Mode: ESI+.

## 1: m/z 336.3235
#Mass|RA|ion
95.085|392|C7H11+
97.101|258|C7H13+
109.100|370|C8H13+
111.116|153|C8H15+
114.091|140|C6H12NO+
121.100|207|C9H13+
123.116|249|C9H15+
128.106|128|C7H14NO+
133.100|123|C10H13+
135.116|204|C10H15+
137.132|127|C10H17+ (loss of C12H25NO)
147.116|124|C11H15+ (loss of C11H27NO)
149.131|135|C11H17+ (loss of C11H25NO)
161.131|151|C12H17+ (loss of C10H25NO)
175.147|133|C13H19+ (loss of C9H23NO)
301.287|710|C22H37+ (loss of H2O + NH3)
319.297|999|C22H39O+ (loss of NH3)
336.324|689|C22H42NO+ (precursor)
Result: Tentatively the lipid FA 22:2 amide (C22H41NO, [M+H]+). (p = 0.80). RT = 21.0 min

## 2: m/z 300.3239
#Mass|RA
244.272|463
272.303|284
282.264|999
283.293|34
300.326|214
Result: Ion formula C19H42NO+; adduct and structure open. This scan alone may not settle the call. Some main peaks are unassigned, so the spectrum may be mixed. RT = 21.2 min

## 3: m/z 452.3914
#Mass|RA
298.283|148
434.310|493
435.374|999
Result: Best ion formula, uncertain: C24H54NO6+. This scan alone may not settle the call. Some main peaks are unassigned, so the spectrum may be mixed. RT = 21.3 min

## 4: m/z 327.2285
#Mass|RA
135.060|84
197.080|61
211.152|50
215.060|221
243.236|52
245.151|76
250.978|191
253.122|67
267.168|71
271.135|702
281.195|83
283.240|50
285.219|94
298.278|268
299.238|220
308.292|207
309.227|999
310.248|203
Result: Best ion formula, uncertain: C22H31O2+. This scan alone may not settle the call. Some main peaks are unassigned, so the spectrum may be mixed. RT = 21.3 min

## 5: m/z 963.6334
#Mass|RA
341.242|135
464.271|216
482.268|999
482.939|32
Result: Best ion formula, uncertain: C46H97N2O14P2+. This scan alone may not settle the call. RT = 22.0 min

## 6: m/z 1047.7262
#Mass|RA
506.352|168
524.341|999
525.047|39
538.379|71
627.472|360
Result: Ion formula C52H109N2O14P2+; adduct and structure open. This scan alone may not settle the call. Some main peaks are unassigned, so the spectrum may be mixed. RT = 21.4 min

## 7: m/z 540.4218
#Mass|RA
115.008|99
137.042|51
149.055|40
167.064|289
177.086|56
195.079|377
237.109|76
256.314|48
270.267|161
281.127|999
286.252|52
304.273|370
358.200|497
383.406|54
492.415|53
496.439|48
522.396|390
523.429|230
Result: Best ion formula, uncertain: C31H58NO6+. RT = 21.1 min

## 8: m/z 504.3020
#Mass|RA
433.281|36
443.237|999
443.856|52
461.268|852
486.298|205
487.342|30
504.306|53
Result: Ion formula C23H48NNaO7P+; adduct and structure open. This scan alone may not settle the call. RT = 21.9 min

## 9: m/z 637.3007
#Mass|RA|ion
184.072|217|C9H12O4+•
259.168|40|C17H23O2+
337.021|103|C11H15O8P2+
393.083|191|C15H23O8P2+
469.114|88|C21H27O8P2+ (loss of C12H24)
525.177|589|C25H35O8P2+ (loss of C8H16)
581.239|999|C29H43O8P2+ (loss of C4H8)
637.300|69|C33H51O8P2+ (precursor)
Result: [M+H]+ of C33H50O8P2; best candidate, uncertain: CC(C)(C)c1ccc(OP2(=O)OCC3(CO2)COP(=O)(Oc2ccc(C(C)(C)C)cc2C(C)(C)C)OC3)c(C(C)(C)C)c1. This scan alone may not settle the call. (p = 0.59). RT = 21.1 min.
Possible structures for C33H50O8P2 [M+H]+ (probability): CC(C)(C)c1ccc(OP2(=O)OCC3(CO2)COP(=O)(Oc2ccc(C(C)(C)C)cc2C(C)(C)C)OC3)c(C(C)(C)C)c1 (0.59); not listed (0.41)

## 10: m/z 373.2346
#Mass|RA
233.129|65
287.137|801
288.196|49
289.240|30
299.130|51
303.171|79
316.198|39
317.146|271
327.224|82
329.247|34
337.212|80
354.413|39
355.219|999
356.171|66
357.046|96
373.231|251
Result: Best ion formula, uncertain: C23H33O4+. RT = 22.0 min

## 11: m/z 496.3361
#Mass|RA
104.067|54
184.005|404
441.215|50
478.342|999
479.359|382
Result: Ion formula C24H51NO7P+; adduct and structure open. This scan alone may not settle the call. Some main peaks are unassigned, so the spectrum may be mixed. RT = 21.1 min

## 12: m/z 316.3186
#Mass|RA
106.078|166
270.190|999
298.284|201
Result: Best ion formula, uncertain: C19H42NO2+. RT = 22.0 min

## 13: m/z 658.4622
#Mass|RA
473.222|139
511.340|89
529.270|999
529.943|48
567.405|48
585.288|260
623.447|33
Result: Ion formula C39H64NO7+; adduct and structure open. This scan alone may not settle the call. Some main peaks are unassigned, so the spectrum may be mixed. RT = 21.7 min

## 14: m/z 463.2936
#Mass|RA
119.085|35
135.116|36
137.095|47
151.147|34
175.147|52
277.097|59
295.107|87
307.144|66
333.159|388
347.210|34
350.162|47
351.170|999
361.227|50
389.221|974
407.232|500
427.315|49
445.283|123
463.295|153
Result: Losses from the precursor: H2O to 445.283, C4H8 to 407.232. Ranked ion formulas (unconfirmed): C27H44O4P+, score 0.57. The first would be C27H43O4P as [M+H]+. Assuming C27H44O4P+: peaks explained: 445.283 C27H42O3P+, 407.232 C23H36O4P+, 389.221 C23H34O3P+, 351.170 C19H28O4P+, 333.159 C19H26O3P+, 307.144 C17H24O3P+, 295.107 C15H20O4P+, 277.097 C15H18O3P+, 175.147 C13H19+, 137.095 C9H13O+. RT = 20.8 min

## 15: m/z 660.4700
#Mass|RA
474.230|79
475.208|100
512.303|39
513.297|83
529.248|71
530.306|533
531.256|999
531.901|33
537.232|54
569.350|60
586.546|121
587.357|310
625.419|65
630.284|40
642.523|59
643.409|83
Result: Best ion formula, uncertain: C39H64NO7+. The selected precursor is its M+2 isotope peak. RT = 21.9 min

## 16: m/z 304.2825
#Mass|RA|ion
118.086|12|C5H12NO2+ (loss of C12H26O)
122.080|100|C4H12NO3+ (loss of C13H26)
256.262|112|C16H34NO+ (loss of CH4O2)
286.272|12|C17H36NO2+ (loss of H2O)
304.283|999|C17H38NO3+ (precursor)
Result: [M+H]+ of C17H37NO3; a weak lead is N,N-bis(2-hydroxyethyl)tridecan-1-amine oxide, CCCCCCCCCCCCC[N+]([O-])(CCO)CCO or something close to it. Likely class: Organonitrogen compounds. (p = 0.52). RT = 21.1 min.
Possible structures for C17H37NO3 [M+H]+ (probability): N,N-bis(2-hydroxyethyl)tridecan-1-amine oxide, CCCCCCCCCCCCC[N+]([O-])(CCO)CCO (0.39); not listed (0.61)

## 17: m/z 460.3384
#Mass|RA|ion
119.085|94|C9H11+
129.090|271|C7H13O2+
176.991|65|
184.073|33|
195.137|999|C12H19O2+
197.058|34|
316.320|39|
331.188|73|C20H27O4+ (loss of C8H19N)
348.140|41|
387.250|156|C24H35O4+ (loss of C4H11N)
404.204|154|
417.235|370|
445.248|60|
460.338|55|C28H46NO4+ (precursor)
Result: Best ion formula, uncertain: C28H46NO4+. This scan alone may not settle the call. (p = 0.72). RT = 21.2 min.
Possible structures for C28H42O4 [M+NH4]+ (probability): CC(C)(C)c1cc(OOc2cc(C(C)(C)C)c(O)c(C(C)(C)C)c2)cc(C(C)(C)C)c1O (0.13); not listed (0.87)

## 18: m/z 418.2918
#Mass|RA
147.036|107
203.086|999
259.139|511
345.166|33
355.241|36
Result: Ion formula C25H40NO4+; adduct and structure open. This scan alone may not settle the call. RT = 20.9 min

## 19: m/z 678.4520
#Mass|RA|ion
133.064|244|C9H9O+
177.090|999|C11H13O2+
184.072|182|C9H12O4+•
291.230|42|C19H31O2+
Result: Best ion formula, uncertain: C38H64NO9+. (p = 0.66). RT = 21.0 min

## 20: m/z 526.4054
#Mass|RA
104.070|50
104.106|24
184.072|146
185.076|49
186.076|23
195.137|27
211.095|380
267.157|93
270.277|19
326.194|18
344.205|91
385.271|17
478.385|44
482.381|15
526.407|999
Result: Fragments with one fitting formula: 104.106 C5H14NO+, 104.070 C4H10NO2+. RT = 21.0 min

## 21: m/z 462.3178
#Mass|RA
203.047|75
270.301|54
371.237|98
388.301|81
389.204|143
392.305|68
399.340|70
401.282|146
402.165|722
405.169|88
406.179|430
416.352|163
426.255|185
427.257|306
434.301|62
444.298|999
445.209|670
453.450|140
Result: Best ion formula, uncertain: C27H44NO5+. This scan alone may not settle the call. Some main peaks are unassigned, so the spectrum may be mixed. RT = 21.5 min

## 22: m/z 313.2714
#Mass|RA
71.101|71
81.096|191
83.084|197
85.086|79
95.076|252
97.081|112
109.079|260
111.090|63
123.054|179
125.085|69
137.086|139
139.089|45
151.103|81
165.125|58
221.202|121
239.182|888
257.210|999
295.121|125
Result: Best ion formula, uncertain: C19H37O3+. Some main peaks are unassigned, so the spectrum may be mixed. RT = 21.8 min

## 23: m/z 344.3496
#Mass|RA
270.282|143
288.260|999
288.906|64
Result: Ion formula C21H46NO2+; adduct and structure open. This scan alone may not settle the call. Some main peaks are unassigned, so the spectrum may be mixed. RT = 21.8 min

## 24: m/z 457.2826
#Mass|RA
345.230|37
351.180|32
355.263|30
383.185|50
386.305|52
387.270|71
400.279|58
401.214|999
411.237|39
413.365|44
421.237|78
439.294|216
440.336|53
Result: Best ion formula, uncertain: C28H42O3P+. Another ion of the same compound would help confirm this. Some main peaks are unassigned, so the spectrum may be mixed. RT = 21.7 min

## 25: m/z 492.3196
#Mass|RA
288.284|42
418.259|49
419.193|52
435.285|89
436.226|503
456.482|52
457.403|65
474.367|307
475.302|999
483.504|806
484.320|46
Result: Best ion formula, uncertain: C28H47NO4P+. Another ion of the same compound would help confirm this. Some main peaks are unassigned, so the spectrum may be mixed. RT = 21.4 min

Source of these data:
Species: Homo sapiens
MS platform: LTQ Orbitrap Velos
Preparation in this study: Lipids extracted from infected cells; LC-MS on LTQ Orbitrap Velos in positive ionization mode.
Strain: 2B4
Time: 0 h post-infection
Treatment: icSARS-CoV delta ORF6 mutant infection
Method: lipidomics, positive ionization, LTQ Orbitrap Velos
Dose: MOI 5
Material: cells
Project: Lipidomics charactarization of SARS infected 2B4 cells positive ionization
